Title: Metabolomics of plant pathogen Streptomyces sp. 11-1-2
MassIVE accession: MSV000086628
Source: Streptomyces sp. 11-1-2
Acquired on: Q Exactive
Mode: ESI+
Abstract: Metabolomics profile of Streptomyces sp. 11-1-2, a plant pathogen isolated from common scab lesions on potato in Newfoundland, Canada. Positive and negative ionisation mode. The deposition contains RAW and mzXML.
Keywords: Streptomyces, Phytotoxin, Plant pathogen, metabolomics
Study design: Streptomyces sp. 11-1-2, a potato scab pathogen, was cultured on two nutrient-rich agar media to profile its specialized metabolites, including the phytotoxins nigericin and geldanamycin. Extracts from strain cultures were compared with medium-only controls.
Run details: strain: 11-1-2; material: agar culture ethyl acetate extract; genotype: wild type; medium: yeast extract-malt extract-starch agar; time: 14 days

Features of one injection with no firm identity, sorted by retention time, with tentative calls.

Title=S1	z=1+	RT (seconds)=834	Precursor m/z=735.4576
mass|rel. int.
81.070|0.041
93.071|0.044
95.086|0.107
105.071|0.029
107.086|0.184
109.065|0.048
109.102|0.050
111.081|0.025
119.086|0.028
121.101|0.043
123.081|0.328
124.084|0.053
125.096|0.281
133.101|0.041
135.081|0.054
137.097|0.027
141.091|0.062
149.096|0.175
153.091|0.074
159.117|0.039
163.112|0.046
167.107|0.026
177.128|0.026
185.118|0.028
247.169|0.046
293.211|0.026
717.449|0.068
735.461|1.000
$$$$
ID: Mass differences fit H2O to 717.449. Ranked ion formulas (unconfirmed): C43H63N2O8+, score 0.60. If right, neutral C43H62N2O8, [M+H]+. Assuming C43H63N2O8+: fragments: 717.449 C43H61N2O7+, 293.211 C18H29O3+, 247.169 C16H23O2+, 185.118 C10H17O3+, 177.128 C12H17O+, 167.107 C10H15O2+, 163.112 C11H15O+, 159.117 C12H15+, 153.091 C9H13O2+, 149.096 C10H13O+, 141.091 C8H13O2+, 137.097 C9H13O+, 135.081 C9H11O+, 133.101 C10H13+, 125.096 C8H13O+, 123.081 C8H11O+, 121.101 C9H13+, 119.086 C9H11+, 111.081 C7H11O+, 109.102 C8H13+, 109.065 C7H9O+, 107.086 C8H11+, 105.071 C8H9+, 95.086 C7H11+, 93.071 C7H9+, 81.070 C6H9+. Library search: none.

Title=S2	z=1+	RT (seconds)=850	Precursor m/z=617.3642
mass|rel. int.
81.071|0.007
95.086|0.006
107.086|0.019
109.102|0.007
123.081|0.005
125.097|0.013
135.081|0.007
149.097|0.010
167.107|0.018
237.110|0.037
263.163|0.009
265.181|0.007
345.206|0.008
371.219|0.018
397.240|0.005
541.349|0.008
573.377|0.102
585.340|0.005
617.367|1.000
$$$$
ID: Mass differences fit CO2 to 573.377. Small ions: 149.097 C10H13O+, 135.081 C9H11O+, 107.086 C8H11+. No formula scored well. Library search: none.

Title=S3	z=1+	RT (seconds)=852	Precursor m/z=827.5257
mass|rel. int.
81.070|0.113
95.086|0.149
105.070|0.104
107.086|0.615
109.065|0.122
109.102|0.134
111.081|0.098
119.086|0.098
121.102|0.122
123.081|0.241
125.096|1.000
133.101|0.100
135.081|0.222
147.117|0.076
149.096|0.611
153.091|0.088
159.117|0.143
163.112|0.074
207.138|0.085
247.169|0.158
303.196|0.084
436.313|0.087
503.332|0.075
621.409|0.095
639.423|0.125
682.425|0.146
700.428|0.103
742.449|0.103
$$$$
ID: Small ions: 163.112 C11H15O+, 159.117 C12H15+, 153.091 C9H13O2+, 149.096 C10H13O+, 147.117 C11H15+, 135.081 C9H11O+, 133.101 C10H13+, 125.096 C8H13O+, 123.081 C8H11O+, 121.102 C9H13+, 119.086 C9H11+, 111.081 C7H11O+, 109.102 C8H13+, 109.065 C7H9O+, 107.086 C8H11+, 105.070 C8H9+, 95.086 C7H11+, 81.070 C6H9+. No formula scored well. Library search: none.

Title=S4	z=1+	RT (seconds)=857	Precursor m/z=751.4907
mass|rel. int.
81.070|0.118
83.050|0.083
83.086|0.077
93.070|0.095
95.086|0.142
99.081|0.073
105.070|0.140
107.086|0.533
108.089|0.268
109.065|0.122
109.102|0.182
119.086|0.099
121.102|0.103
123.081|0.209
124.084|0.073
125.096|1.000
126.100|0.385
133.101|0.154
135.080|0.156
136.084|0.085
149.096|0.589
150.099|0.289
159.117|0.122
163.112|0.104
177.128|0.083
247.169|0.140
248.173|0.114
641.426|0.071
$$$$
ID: Small ions: 163.112 C11H15O+, 159.117 C12H15+, 149.096 C10H13O+, 135.080 C9H11O+, 133.101 C10H13+, 125.096 C8H13O+, 123.081 C8H11O+, 121.102 C9H13+, 119.086 C9H11+, 109.102 C8H13+, 109.065 C7H9O+, 107.086 C8H11+, 105.070 C8H9+, 99.081 C6H11O+, 95.086 C7H11+, 93.070 C7H9+, 81.070 C6H9+. No formula scored well. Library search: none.

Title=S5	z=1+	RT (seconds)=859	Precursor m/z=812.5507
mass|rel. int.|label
81.070|0.181|C6H9+
93.070|0.108|C7H9+
95.086|0.154|C7H11+
105.070|0.101|C8H9+
107.086|0.571|C8H11+
109.065|0.125|C7H9O+
109.101|0.180|C8H13+
111.081|0.083|C7H11O+
119.086|0.101|C9H11+
121.101|0.119|C9H13+
123.081|0.216|C8H11O+
125.096|1.000|C8H13O+
133.101|0.116|C10H13+
135.080|0.162|C9H11O+
137.096|0.121|C9H13O+
149.096|0.595|C10H13O+
159.117|0.164|C12H15+
163.112|0.099|C11H15O+
167.107|0.076|C10H15O2+
177.127|0.100|C12H17O+
247.169|0.191|C16H23O2+
331.226|0.077|C21H31O3+
449.289|0.109|C26H41O6+
515.336|0.077|
639.425|0.127|
657.435|0.126|
699.445|0.141|
717.457|0.186|C41H65O10+ (C3H13NO2 lost)
$$$$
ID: Tentatively COC(=O)C(C)C1OC(CC2CC(OC)C(C)C3(O2)OC(C)(C2CCC(C)(C4OC(C5OC(COC(C)=O)(OC)C(C)CC5C)CC4C)O2)CC3C)CCC1C or a related isomer (C44H74O12, [M+NH4]+). Confidence 0.51.
Ranked candidates for C44H74O12 [M+NH4]+: COC(=O)C(C)C1OC(CC2CC(OC)C(C)C3(O2)OC(C)(C2CCC(C)(C4OC(C5OC(COC(C)=O)(OC)C(C)CC5C)CC4C)O2)CC3C)CCC1C 12%; COC1CC(CC2CCC(C)C(C(C)C(=O)O)O2)OC2(OC(C)(C3CCC(C)(C4OC(C5OC(O)(COC(=O)C(C)C)C(C)CC5C)CC4C)O3)CC2C)C1C 6%; none of these 82%

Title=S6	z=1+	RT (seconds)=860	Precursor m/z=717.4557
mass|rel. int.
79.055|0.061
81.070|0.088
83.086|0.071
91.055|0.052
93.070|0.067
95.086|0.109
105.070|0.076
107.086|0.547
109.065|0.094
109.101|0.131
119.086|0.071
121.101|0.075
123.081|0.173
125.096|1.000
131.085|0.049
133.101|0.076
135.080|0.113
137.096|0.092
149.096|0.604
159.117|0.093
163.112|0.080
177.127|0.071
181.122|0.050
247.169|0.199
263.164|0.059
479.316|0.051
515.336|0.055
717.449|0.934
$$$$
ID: Small ions: 163.112 C11H15O+, 159.117 C12H15+, 149.096 C10H13O+, 137.096 C9H13O+, 135.080 C9H11O+, 133.101 C10H13+, 125.096 C8H13O+, 123.081 C8H11O+, 121.101 C9H13+, 119.086 C9H11+, 109.101 C8H13+, 109.065 C7H9O+, 107.086 C8H11+, 105.070 C8H9+, 95.086 C7H11+, 93.070 C7H9+, 91.055 C7H7+, 83.086 C6H11+, 81.070 C6H9+, 79.055 C6H7+. Ranked ion formulas (unconfirmed): C41H65O10+, score 0.23. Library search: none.

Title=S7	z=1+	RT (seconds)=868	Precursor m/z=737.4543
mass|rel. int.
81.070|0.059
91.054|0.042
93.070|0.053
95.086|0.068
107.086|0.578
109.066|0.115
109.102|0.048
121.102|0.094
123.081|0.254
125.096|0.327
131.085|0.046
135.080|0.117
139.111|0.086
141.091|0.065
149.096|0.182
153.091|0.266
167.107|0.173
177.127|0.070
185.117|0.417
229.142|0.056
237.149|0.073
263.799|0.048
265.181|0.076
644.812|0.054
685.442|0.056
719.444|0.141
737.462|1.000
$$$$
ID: Small ions: 149.096 C10H13O+, 141.091 C8H13O2+, 139.111 C9H15O+, 131.085 C10H11+, 125.096 C8H13O+, 123.081 C8H11O+, 121.102 C9H13+, 109.102 C8H13+, 107.086 C8H11+, 95.086 C7H11+, 93.070 C7H9+, 91.054 C7H7+, 81.070 C6H9+. No formula scored well. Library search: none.

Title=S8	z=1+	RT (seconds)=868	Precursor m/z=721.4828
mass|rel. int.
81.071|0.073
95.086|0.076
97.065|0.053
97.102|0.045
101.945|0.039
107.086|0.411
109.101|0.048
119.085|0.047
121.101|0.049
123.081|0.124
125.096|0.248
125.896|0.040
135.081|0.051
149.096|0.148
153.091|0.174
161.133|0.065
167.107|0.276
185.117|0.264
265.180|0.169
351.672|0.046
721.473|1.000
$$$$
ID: Small ions: 161.133 C12H17+, 149.096 C10H13O+, 135.081 C9H11O+, 125.096 C8H13O+, 123.081 C8H11O+, 121.101 C9H13+, 119.085 C9H11+, 109.101 C8H13+, 107.086 C8H11+, 97.065 C6H9O+, 95.086 C7H11+. Ranked ion formulas (unconfirmed): C48H65O5+, score 0.47. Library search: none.
